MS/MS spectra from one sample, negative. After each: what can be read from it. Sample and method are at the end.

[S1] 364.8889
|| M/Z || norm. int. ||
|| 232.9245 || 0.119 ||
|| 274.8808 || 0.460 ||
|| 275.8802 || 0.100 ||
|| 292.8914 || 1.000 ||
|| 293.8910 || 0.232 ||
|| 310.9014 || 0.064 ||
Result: Likely inorganic or metal-containing ion. Eluted at 24 s. Energy setting: 30.

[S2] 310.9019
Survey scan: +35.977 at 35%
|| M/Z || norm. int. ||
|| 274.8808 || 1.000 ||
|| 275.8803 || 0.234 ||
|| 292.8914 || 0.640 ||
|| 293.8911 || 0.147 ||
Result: Likely inorganic or metal-containing ion. Eluted at 24 s. Energy setting: 30.

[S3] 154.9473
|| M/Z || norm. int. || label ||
|| 59.0138 || 0.937 || C2H3O2- (loss of O2S2) ||
|| 96.9600 || 0.040 || HO4S- (loss of C2H2S) ||
|| 154.9472 || 1.000 || precursor ||
Result: Ion formula probably C2H3O4S2-. A better scan would help confirm this. The spectrum may be mixed. Eluted at 24 s. Energy setting: 30.

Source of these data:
Instrument: Thermo Q Exactive Orbitrap
Run type: blank
Project: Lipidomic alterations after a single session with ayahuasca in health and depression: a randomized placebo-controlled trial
